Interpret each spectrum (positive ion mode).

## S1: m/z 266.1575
strong (>30%): 104.107 [C5H14NO+] 266.159 [C11H24NO6+ precursor]
medium (5-30%): 105.111 122.071 144.048
Result: Tentatively C[N+](C)(C)CCOC1OC(CO)C(O)C(O)C1O or a related isomer (C11H24NO6, [M]+). It comes off at 0.2 min.
Candidates for C11H24NO6 [M]+, with the chance of each: C[N+](C)(C)CCOC1OC(CO)C(O)C(O)C1O, p=0.51 | C[N+](C)(C)CCOCC1OC(O)C(O)C(O)C1O, p=0.07 | C[N+](C)(C)CCOC1(CO)OC(CO)C(O)C1O (in silico), p=0.03 | not listed, p=0.39

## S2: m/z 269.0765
strong (>30%): 136.039 [C7H6NO2+]
medium (5-30%): 108.045 [C6H6NO+] 136.062 137.042
Result: Tentative composition C11H13N2O6+. It comes off at 0.4 min.

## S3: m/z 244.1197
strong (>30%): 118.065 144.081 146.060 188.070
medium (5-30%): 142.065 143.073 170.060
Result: Not annotated. It comes off at 1.3 min.

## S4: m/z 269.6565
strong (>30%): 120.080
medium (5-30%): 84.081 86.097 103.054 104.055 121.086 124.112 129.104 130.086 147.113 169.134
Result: No annotation. It comes off at 3.3 min.

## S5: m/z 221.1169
strong (>30%): 121.066 149.059 [C9H9O2+]
medium (5-30%): 91.054 [C7H7+] 93.071 103.052 105.069 [C8H9+] 115.054 [C9H7+] 129.070 [C10H9+] 131.056 133.065 [C9H9O+] 134.069 142.077 [C11H10+•] 147.042 150.062 151.075 [C9H11O2+] 161.061 161.094 165.055 [C9H9O3+] 175.110 203.108
weak (<5%): 128.059
Result: Tentative composition C13H17O3+. Another ion of the same compound would help confirm this. It comes off at 3.6 min.

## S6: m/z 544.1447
strong (>30%): 163.039 [C9H7O3+]
medium (5-30%): 145.027 [C9H5O2+] 146.060 [C9H8NO+] 164.042 172.039 [C10H6NO2+] 319.081 [C16H15O7+]
weak (<5%): 135.043 [C8H7O2+] 148.039 [C8H6NO2+]
Result: Tentatively O=C(C=Cc1ccc(O)c(O)c1)OC1CC(O)(C(=O)O)CC(O)C1OC(=O)CC1(O)C(=O)Nc2ccccc21 or a related isomer (C26H25NO12, [M+H]+). Class: Organooxygen compounds. It comes off at 3.7 min.
Candidates for C26H25NO12 [M+H]+, with the chance of each: O=C(C=Cc1ccc(O)c(O)c1)OC1CC(O)(C(=O)O)CC(O)C1OC(=O)CC1(O)C(=O)Nc2ccccc21, p=0.21 | O=C(C=Cc1ccc(O)c(O)c1)OC1CC(O)(C(=O)O)CC(OC(=O)CC2(O)C(=O)Nc3ccccc32)C1O, p=0.18 | O=C(C=Cc1ccc(O)c(O)c1)OC1C(O)CC(O)(C(=O)O)CC1OC(=O)CC1(O)C(=O)Nc2ccccc21 (in silico), p=0.04 | not listed, p=0.57

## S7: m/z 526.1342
strong (>30%): 163.039 [C9H7O3+]
medium (5-30%): 135.045 146.060 [C9H8NO+] 148.039 [C8H6NO2+] 164.042 172.038 [C10H6NO2+] 199.061 319.080 [C16H15O7+]
Result: Tentative composition C26H24NO11+. It comes off at 3.7 min.
Candidates, with the chance of each: O=C(C=Cc1ccc(O)c(O)c1)OC1CC(O)(C(=O)O)CC(O)C1OC(=O)CC1(O)C(=O)Nc2ccccc21 as [M+H-H2O]+, p=0.21 | O=C(C=Cc1ccc(O)c(O)c1)OC1CC(O)(C(=O)O)CC(OC(=O)CC2(O)C(=O)Nc3ccccc32)C1O as [M+H-H2O]+, p=0.12 | O=C(C=Cc1ccc(O)c(O)c1)OC1CC(C(=O)O)=CC(OC(=O)CC2(O)C(=O)Nc3ccccc32)C1O as [M+H]+ (in silico), p=0.04 | not listed, p=0.63

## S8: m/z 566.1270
strong (>30%): 566.127 [C26H25NNaO12+ precursor]
medium (5-30%): 163.039 [C9H7O3+] 230.043 [C10H9NNaO4+] 404.096
weak (<5%): 164.042 168.042 [C9H7NNaO+] 170.021 [C8H5NNaO2+] 173.126 185.019 231.048 257.067 309.054 314.206 340.083 341.072 [C11H17O12+] 358.094 359.075 377.086 [C18H17O9+] 386.080 393.050 405.097 411.060 419.097 [C20H19O10+] 429.073 520.122 [C25H23NNaO10+] 521.128 528.148 548.114 [C26H23NNaO11+]
Result: Tentatively O=C(C=Cc1ccc(O)c(O)c1)OC1CC(O)(C(=O)O)CC(O)C1OC(=O)CC1(O)C(=O)Nc2ccccc21 or a related isomer (C26H25NO12, [M+Na]+). Class: Organooxygen compounds. It comes off at 3.7 min.
Candidates for C26H25NO12 [M+Na]+, with the chance of each: O=C(C=Cc1ccc(O)c(O)c1)OC1CC(O)(C(=O)O)CC(OC(=O)CC2(O)C(=O)Nc3ccccc32)C1O, p=0.26 | O=C(C=Cc1ccc(O)c(O)c1)OC1CC(O)(C(=O)O)CC(O)C1OC(=O)CC1(O)C(=O)Nc2ccccc21, p=0.24 | O=C(C=Cc1ccc(O)c(O)c1)OC1C(O)CC(O)(C(=O)O)CC1OC(=O)CC1(O)C(=O)Nc2ccccc21 (in silico), p=0.03 | not listed, p=0.47

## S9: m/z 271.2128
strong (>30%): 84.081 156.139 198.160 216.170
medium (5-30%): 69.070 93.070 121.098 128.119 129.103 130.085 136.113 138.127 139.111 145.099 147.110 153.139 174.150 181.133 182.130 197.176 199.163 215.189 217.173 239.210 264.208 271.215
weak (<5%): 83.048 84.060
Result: Low-mass fragments fit 156.139 C9H18NO+, 153.139 C9H17N2+, 138.127 C9H16N+, 136.113 C9H14N+, 129.103 C6H13N2O+, 93.070 C7H9+, 84.081 C5H10N+, 69.070 C5H9+. Commonly read as 84.081 (lysine or pipecolate immonium), though other structures fit. Ranked ion formulas (unconfirmed): C13H27N4O2+, score 0.26. It comes off at 3.8 min.

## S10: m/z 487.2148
strong (>30%): 487.215 [C21H36NaO11+ precursor]
medium (5-30%): 193.085 [C11H13O3+]
weak (<5%): 136.074 163.038 [C9H7O3+] 177.052 [C8H10NaO3+] 193.031 [C4H10NaO7+] 199.119 235.097 [C13H15O4+] 335.094 [C11H20NaO10+] 469.205 [C21H34NaO10+]
Result: Likely formula C21H36O11 ([M+Na]+, ion C21H36NaO11+). This scan alone may not settle the call. It comes off at 3.9 min.

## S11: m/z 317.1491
strong (>30%): 148.075 [C9H10NO+] 166.085 [C9H12NO2+] 194.080 [C10H12NO3+]
medium (5-30%): 106.066 [C7H8N+] 134.059 135.067 [C8H9NO+•] 146.096 [C10H12N+] 149.058 149.083 [C9H11NO+•] 176.068 257.125
Result: Likely formula C17H20N2O4 ([M+H]+, ion C17H21N2O4+). It comes off at 4.3 min.
Candidates for C17H20N2O4 [M+H]+, with the chance of each: Cc1c(C=O)[nH]c(Cc2[nH]c(C=O)c(C)c2CCC(=O)O)c1C (in silico), p=0.13 | Cc1c(C=O)[nH]c(Cc2[nH]c(C=O)c(CCC(=O)O)c2C)c1C (in silico), p=0.03 | not listed, p=0.84

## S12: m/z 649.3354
strong (>30%): 159.091 [C10H11N2+] 263.139 [C14H19N2O3+]
medium (5-30%): 70.067 160.094 170.060 [C11H8NO+] 173.130 201.119 264.140 449.224 [C23H33N2O7+]
weak (<5%): 187.087 [C11H11N2O+] 314.209 432.191 [C25H26N3O4+]
Result: Tentative composition C34H45N6O7+. It comes off at 4.8 min.
Candidates for C34H44N6O7 [M+H]+, with the chance of each: CC(C)CC(NC(=O)C(CO)NC(=O)C(N)Cc1c[nH]c2ccccc12)C(=O)N1CCCC1C(=O)NC(Cc1ccccc1)C(=O)O (in silico), p=0.11 | not listed, p=0.89

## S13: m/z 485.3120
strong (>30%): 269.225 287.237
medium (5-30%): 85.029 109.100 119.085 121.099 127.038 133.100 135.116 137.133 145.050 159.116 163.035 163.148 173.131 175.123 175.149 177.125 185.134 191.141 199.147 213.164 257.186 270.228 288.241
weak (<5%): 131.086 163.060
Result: Likely formula C26H44O8 ([M+H]+, ion C26H45O8+). Some main peaks are unassigned, so the spectrum may be mixed. It comes off at 5.0 min.

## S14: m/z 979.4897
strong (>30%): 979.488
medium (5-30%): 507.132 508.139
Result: Tentative composition C48H76NaO19+. It comes off at 5.1 min.

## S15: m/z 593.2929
strong (>30%): 593.294 [C29H46NaO11+ precursor]
medium (5-30%): 549.305 [C28H46NaO9+] 550.308
weak (<5%): 507.293 [C26H44NaO8+]
Result: Tentative composition C29H46NaO11+. It comes off at 5.2 min.
Candidates for C29H46O11 [M+Na]+, with the chance of each: C=C1C(OC2OC(COC(=O)CC(=O)O)C(O)C(O)C2O)CC2C(C)(C)C(O)CCC2(C)C1CCC(C)=CCO, p=0.30 | not listed, p=0.70

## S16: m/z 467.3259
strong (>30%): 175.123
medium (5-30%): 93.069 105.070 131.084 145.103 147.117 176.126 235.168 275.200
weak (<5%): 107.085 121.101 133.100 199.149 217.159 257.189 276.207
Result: Low-mass fragments fit 147.117 C11H15+, 105.070 C8H9+, 93.069 C7H9+. Ranked ion formulas (unconfirmed): C29H43N2O3+, score 0.31. It comes off at 5.9 min.

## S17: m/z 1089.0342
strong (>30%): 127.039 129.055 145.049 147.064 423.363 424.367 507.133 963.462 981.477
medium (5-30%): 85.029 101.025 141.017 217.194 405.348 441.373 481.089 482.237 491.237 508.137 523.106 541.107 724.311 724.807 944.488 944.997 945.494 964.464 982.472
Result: Low-mass fragments fit 129.055 C6H9O3+, 85.029 C4H5O2+. It comes off at 6.1 min.

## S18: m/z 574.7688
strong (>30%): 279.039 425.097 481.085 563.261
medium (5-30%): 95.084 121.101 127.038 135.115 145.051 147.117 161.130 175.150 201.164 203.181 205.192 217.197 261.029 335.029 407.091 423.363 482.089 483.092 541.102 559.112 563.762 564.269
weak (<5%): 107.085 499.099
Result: Low-mass fragments fit 147.117 C11H15+, 121.101 C9H13+, 95.084 C7H11+. It comes off at 6.1 min.

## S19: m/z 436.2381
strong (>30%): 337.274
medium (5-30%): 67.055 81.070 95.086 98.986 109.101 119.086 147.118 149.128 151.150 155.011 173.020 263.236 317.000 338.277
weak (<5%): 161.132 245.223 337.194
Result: Low-mass fragments fit 119.086 C9H11+, 109.101 C8H13+, 95.086 C7H11+, 81.070 C6H9+, 67.055 C5H7+. It comes off at 7.0 min.

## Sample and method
Source given for the study: food metagenome
Instrument: maXis
Method: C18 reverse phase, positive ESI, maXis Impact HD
Extract: ethanol-water
Material: food
Project: GFOP - Food - Plate1-26;28
